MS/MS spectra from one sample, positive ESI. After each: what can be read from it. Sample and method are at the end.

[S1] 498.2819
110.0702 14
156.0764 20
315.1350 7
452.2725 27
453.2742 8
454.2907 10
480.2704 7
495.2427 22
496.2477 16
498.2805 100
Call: Neutral losses: H2O to 480.2704, CO2 to 454.2907. Low-mass fragments fit 156.0764 C6H10N3O2+. It comes off at 3.2 min.

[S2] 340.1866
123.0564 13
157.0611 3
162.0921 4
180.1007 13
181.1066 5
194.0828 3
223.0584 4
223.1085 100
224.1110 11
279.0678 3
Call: Candidate ion formulas, none certain: C16H26N3O5+ 0.40. It comes off at 2.6 min.

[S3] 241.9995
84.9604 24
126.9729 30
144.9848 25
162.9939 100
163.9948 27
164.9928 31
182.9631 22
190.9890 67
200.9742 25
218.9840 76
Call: Reads as inorganic or metal-containing ion. It comes off at 0.2 min.

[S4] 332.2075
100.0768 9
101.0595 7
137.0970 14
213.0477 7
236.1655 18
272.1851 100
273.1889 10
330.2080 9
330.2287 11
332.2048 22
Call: Ion C16H30NO6+, likely [M+H]+ of C16H29NO6; structure open. It comes off at 3.1 min.
Annotated peaks: 100.0768 C5H10NO+ | 101.0595 C5H9O2+ | 137.0970 C9H13O+ | 236.1655 C14H22NO2+ (C2H8O4 lost) | 272.1851 C14H26NO4+ (C2H4O2 lost) | 332.2048 C16H30NO6+ (precursor)

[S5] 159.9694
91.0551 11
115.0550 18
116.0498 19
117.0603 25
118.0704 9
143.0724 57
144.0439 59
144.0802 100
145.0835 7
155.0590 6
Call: No annotation. It comes off at 1.6 min.

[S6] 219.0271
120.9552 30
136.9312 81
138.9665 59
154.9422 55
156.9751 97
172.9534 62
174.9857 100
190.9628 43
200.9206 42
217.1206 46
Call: Reads as inorganic or metal-containing ion. It comes off at 0.3 min.

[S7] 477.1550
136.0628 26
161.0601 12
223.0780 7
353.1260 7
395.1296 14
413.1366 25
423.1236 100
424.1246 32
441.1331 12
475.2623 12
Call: Ion formula probably C27H25O8+. It comes off at 3.9 min.
Annotated peaks: 161.0601 C10H9O2+ | 395.1296 C26H19O4+ (CH6O4 lost) | 413.1366 C26H21O5+ (CH2O2 + H2O lost) | 423.1236 C27H19O5+ (3 H2O lost) | 441.1331 C27H21O6+ (2 H2O lost)

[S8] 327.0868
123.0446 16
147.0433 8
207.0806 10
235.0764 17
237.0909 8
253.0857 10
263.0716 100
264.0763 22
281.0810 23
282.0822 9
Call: Ion C18H15O6+, likely [M+H]+ of C18H14O6; structure open. It comes off at 3.0 min.
Annotated peaks: 147.0433 C9H7O2+ | 207.0806 C15H11O+ | 235.0764 C16H11O2+ (C2H4O4 lost) | 237.0909 C16H13O2+ (C2H2O4 lost) | 253.0857 C16H13O3+ (C2H2O3 lost) | 263.0716 C17H11O3+ (CH2O2 + H2O lost) | 281.0810 C17H13O4+ (CH2O2 lost)

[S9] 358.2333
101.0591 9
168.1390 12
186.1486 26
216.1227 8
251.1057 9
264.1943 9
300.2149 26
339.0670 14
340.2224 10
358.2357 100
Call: Neutral losses: H2O to 340.2224. It comes off at 3.7 min.

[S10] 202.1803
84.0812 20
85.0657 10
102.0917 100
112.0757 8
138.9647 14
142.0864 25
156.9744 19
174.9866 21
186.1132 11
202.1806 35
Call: [M+H]+ of C11H23NO2; best candidate, uncertain: 4-Hydroxy-1-(2-hydroxyethyl)-2,2,6,6-tetramethylpiperidine, CC1(C)CC(O)CC(C)(C)N1CCO. It comes off at 0.3 min.
Possible structures for C11H23NO2 [M+H]+ (probability): 4-Hydroxy-1-(2-hydroxyethyl)-2,2,6,6-tetramethylpiperidine, CC1(C)CC(O)CC(C)(C)N1CCO (0.51) | 1-(2-hydroxyethyl)-2,2,5,5-tetramethylpiperidin-4-ol, CC1(C)CN(CCO)C(C)(C)CC1O (0.03) | none of these (0.46)
Annotated peaks: 84.0812 C5H10N+ | 85.0657 C5H9O+ | 102.0917 C5H12NO+ | 202.1806 C11H24NO2+ (precursor)

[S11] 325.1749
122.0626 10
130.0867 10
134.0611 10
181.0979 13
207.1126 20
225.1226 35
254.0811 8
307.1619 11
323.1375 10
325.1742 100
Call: Ion formula probably C16H25N2O5+. This scan alone may not settle the call. It comes off at 2.9 min.

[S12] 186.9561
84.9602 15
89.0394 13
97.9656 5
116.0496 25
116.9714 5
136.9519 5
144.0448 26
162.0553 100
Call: Not annotated. It comes off at 1.8 min.

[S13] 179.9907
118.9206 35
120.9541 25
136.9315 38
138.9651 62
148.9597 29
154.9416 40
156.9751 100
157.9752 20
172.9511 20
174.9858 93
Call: Reads as inorganic or metal-containing ion. It comes off at 0.3 min.

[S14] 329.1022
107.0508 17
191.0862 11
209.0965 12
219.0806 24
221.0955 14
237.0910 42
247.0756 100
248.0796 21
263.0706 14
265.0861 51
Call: Ion C18H17O6+, likely [M+H]+ of C18H16O6; structure open. It comes off at 3.6 min.
Annotated peaks: 191.0862 C15H11+ | 209.0965 C15H13O+ | 219.0806 C16H11O+ | 221.0955 C16H13O+ | 237.0910 C16H13O2+ (C2H4O4 lost) | 247.0756 C17H11O2+ (CH6O4 lost) | 263.0706 C17H11O3+ (CH6O3 lost) | 265.0861 C17H13O3+ (CH2O2 + H2O lost)

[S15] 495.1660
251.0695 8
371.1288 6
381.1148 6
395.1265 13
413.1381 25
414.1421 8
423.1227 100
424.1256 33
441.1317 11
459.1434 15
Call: Ion formula probably C27H27O9+. It comes off at 3.9 min.
Annotated peaks: 251.0695 C16H11O3+ | 371.1288 C24H19O4+ | 381.1148 C25H17O4+ | 395.1265 C26H19O4+ | 413.1381 C26H21O5+ (CH6O4 lost) | 423.1227 C27H19O5+ (H8O4 lost) | 441.1317 C27H21O6+ (3 H2O lost) | 459.1434 C27H23O7+ (2 H2O lost)

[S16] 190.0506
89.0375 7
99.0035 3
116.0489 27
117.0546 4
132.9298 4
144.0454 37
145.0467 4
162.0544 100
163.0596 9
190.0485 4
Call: Tentatively Kynurenic acid, O=C(O)c1cc(=O)c2ccccc2[nH]1 or a related isomer (C10H7NO3, [M+H]+). It comes off at 1.7 min.
Possible structures for C10H7NO3 [M+H]+ (probability): Kynurenic acid, O=C(O)c1cc(=O)c2ccccc2[nH]1 (0.46) | 8-hydroxy-2-quinolinecarboxylic acid, O=C(O)c1ccc2cccc(O)c2n1 (0.05) | none of these (0.49)
Annotated peaks: 116.0489 C8H6N+ (C2H2O3 lost) | 144.0454 C9H6NO+ (CH2O2 lost) | 162.0544 C9H8NO2+ (CO lost) | 190.0485 C10H8NO3+ (precursor)

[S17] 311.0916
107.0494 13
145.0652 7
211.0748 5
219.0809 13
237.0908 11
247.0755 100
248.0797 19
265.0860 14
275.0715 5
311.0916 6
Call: Ion C18H15O5+, likely [M+H]+ of C18H14O5; structure open. It comes off at 3.5 min.
Annotated peaks: 107.0494 C7H7O+ | 145.0652 C10H9O+ | 211.0748 C14H11O2+ | 219.0809 C16H11O+ (C2H4O4 lost) | 237.0908 C16H13O2+ (C2H2O3 lost) | 247.0755 C17H11O2+ (CH2O2 + H2O lost) | 265.0860 C17H13O3+ (CH2O2 lost) | 275.0715 C18H11O3+ (2 H2O lost) | 311.0916 C18H15O5+ (precursor)

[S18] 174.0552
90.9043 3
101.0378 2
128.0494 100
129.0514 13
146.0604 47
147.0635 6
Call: [M+H]+ of C10H7NO2; best candidate, uncertain: 2-quinolinecarboxylic acid, O=C(O)c1ccc2ccccc2n1. It comes off at 1.5 min.
Possible structures for C10H7NO2 [M+H]+ (probability): 2-quinolinecarboxylic acid, O=C(O)c1ccc2ccccc2n1 (0.64) | none of these (0.36)
Annotated peaks: 128.0494 C9H6N+ (CH2O2 lost) | 146.0604 C9H8NO+ (CO lost)

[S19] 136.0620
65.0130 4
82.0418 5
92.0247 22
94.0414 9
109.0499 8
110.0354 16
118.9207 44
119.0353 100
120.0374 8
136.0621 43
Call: Ion formula probably C5H6N5+. This spectrum alone may not be enough to confirm it. It comes off at 0.3 min.
Annotated peaks: 92.0247 C4H2N3+ (CH4N2 lost) | 109.0499 C4H5N4+ (HCN lost) | 119.0353 C5H3N4+ (NH3 lost) | 136.0621 C5H6N5+ (precursor)

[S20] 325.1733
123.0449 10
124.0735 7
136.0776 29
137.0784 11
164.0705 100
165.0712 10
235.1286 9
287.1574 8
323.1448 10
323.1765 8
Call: Unknown. It comes off at 3.3 min.

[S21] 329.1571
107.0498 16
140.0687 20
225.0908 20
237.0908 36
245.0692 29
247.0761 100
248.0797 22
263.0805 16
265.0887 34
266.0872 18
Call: Unknown. It comes off at 3.6 min.

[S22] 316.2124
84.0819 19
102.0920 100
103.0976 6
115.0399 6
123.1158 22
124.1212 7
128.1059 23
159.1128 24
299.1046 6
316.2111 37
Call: Ion C16H30NO5+, likely [M+H]+ of C16H29NO5; structure open. This scan alone may not settle the call. It comes off at 2.6 min.
Possible structures for C16H29NO5 [M+H]+ (probability): COC(=O)CCC(=O)OCCN1C(C)(C)CC(O)CC1(C)C (0.17) | COC(=O)CCC(=O)OC1CC(C)(C)N(CCO)C(C)(C)C1 (in silico) (0.04) | none of these (0.79)
Annotated peaks: 84.0819 C5H10N+ | 102.0920 C5H12NO+ | 115.0399 C5H7O3+ | 316.2111 C16H30NO5+ (precursor)

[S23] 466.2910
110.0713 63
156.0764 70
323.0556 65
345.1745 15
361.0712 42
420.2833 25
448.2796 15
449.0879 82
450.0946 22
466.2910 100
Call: Ion formula probably C24H40N3O6+. It comes off at 3.9 min.

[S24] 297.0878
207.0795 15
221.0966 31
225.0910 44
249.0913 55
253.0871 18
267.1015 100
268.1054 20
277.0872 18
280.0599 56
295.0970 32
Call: Ion formula probably C16H13N2O4+. This scan alone may not settle the call. Some main peaks are unassigned, so the spectrum may be mixed. It comes off at 3.7 min.

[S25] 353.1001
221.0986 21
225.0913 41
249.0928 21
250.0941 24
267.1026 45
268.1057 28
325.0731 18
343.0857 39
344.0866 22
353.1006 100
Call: Ion formula probably C18H18NaO6+. This scan alone may not settle the call. It comes off at 3.7 min.

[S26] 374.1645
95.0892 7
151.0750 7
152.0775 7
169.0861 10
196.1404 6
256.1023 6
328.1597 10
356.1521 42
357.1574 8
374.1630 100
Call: Ion formula probably C17H28NO6S+. This scan alone may not settle the call. It comes off at 2.5 min.
Annotated peaks: 151.0750 C9H11O2+ | 169.0861 C9H13O3+ | 256.1023 C12H18NO3S+ | 328.1597 C16H26NO4S+ (CH2O2 lost) | 356.1521 C17H26NO5S+ (H2O lost) | 374.1630 C17H28NO6S+ (precursor)

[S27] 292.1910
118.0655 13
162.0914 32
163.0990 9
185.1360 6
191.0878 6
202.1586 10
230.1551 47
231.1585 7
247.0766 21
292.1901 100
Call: Ion C17H26NO3+, likely [M+H]+ of C17H25NO3; structure open. It comes off at 3.6 min.
Annotated peaks: 118.0655 C8H8N+ | 162.0914 C10H12NO+ | 163.0990 C10H13NO+• | 202.1586 C14H20N+ (C3H6O3 lost) | 230.1551 C15H20NO+ (C2H6O2 lost) | 292.1901 C17H26NO3+ (precursor)

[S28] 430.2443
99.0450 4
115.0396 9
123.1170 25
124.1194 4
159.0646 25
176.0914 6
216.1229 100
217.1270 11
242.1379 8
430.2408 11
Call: Likely COC(=O)CCC(=O)OCCN1C(C)(C)CC(OC(=O)CCC(=O)OC)CC1(C)C (C21H35NO8, [M+H]+). Class: Carboxylic acids and derivatives. It comes off at 3.5 min.
Possible structures for C21H35NO8 [M+H]+ (probability): COC(=O)CCC(=O)OCCN1C(C)(C)CC(OC(=O)CCC(=O)OC)CC1(C)C (0.77) | none of these (0.23)
Annotated peaks: 99.0450 C5H7O2+ | 115.0396 C5H7O3+ | 123.1170 C9H15+ | 159.0646 C7H11O4+ | 176.0914 C7H14NO4+ | 216.1229 C10H18NO4+ | 242.1379 C12H20NO4+ | 430.2408 C21H36NO8+ (precursor)

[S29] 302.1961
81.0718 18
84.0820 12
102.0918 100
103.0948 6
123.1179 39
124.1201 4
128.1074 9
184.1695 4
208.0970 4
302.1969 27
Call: [M+H]+ of C15H27NO5; best candidate, uncertain: CC1(C)CC(OC(=O)CCC(=O)O)CC(C)(C)N1CCO. It comes off at 1.0 min.
Possible structures for C15H27NO5 [M+H]+ (probability): CC1(C)CC(OC(=O)CCC(=O)O)CC(C)(C)N1CCO (0.64) | CC1(C)CC(O)CC(C)(C)N1CCOC(=O)CCC(=O)O (0.05) | CCON1C(C)(C)CC(OC(=O)CCC(=O)O)CC1(C)C (0.04) | CC(O)N1C(C)(C)CC(OC(=O)CCC(=O)O)CC1(C)C (0.03) | none of these (0.24)
Annotated peaks: 84.0820 C5H10N+ | 102.0918 C5H12NO+ | 123.1179 C9H15+ | 128.1074 C7H14NO+ | 184.1695 C11H22NO+ | 302.1969 C15H28NO5+ (precursor)

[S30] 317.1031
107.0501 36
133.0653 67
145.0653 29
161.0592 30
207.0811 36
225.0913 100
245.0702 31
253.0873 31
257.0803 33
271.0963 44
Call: Ion C17H17O6+, likely [M+H]+ of C17H16O6; structure open. It comes off at 3.6 min.
Annotated peaks: 107.0501 C7H7O+ | 133.0653 C9H9O+ | 145.0653 C10H9O+ | 161.0592 C10H9O2+ | 207.0811 C15H11O+ | 225.0913 C15H13O2+ (C2H4O4 lost) | 253.0873 C16H13O3+ (CH2O2 + H2O lost) | 257.0803 C15H13O4+ (C2H4O2 lost) | 271.0963 C16H15O4+ (CH2O2 lost)

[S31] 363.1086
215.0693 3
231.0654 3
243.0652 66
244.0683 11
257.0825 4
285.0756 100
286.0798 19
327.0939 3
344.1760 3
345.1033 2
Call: Ion C18H19O8+, likely [M+H]+ of C18H18O8; structure open. It comes off at 3.2 min.
Annotated peaks: 243.0652 C14H11O4+ | 257.0825 C15H13O4+ | 285.0756 C16H13O5+ (C2H6O3 lost)

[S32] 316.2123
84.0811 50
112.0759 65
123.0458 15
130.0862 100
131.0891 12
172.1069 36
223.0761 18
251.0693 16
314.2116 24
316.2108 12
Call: Ion formula probably C16H30NO5+. This scan alone may not settle the call. It comes off at 3.2 min.
Annotated peaks: 84.0811 C5H10N+ | 112.0759 C6H10NO+ | 130.0862 C6H12NO2+ | 316.2108 C16H30NO5+ (precursor)

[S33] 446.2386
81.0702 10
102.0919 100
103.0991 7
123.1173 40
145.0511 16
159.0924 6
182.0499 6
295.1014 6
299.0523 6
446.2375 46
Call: Ion formula probably C21H36NO9+. It comes off at 3.1 min.
Possible structures for C21H35NO9 [M+H]+ (probability): CC1(C)CC(OC(=O)CCC(=O)OCCOC(=O)CCC(=O)O)CC(C)(C)N1CCO (in silico) (0.21) | none of these (0.79)
Annotated peaks: 81.0702 C6H9+ | 102.0919 C5H12NO+ | 123.1173 C9H15+ | 295.1014 C11H19O9+ | 446.2375 C21H36NO9+ (precursor)

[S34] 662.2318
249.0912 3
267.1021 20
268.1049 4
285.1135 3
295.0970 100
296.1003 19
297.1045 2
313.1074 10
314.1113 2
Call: Candidate ion formulas, none certain: C28H40NO17+ 0.38. It comes off at 3.7 min.

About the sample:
Organism: Ceratotherium simum simum
Instrument: maXis
Study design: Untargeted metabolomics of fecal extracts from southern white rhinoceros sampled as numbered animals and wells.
Run details: material: feces; method: C18 RP-UHPLC, positive mode, Bruker maXis Impact; extract: methanol
Study: SD Zoo - TheWilds - Maxis
Repository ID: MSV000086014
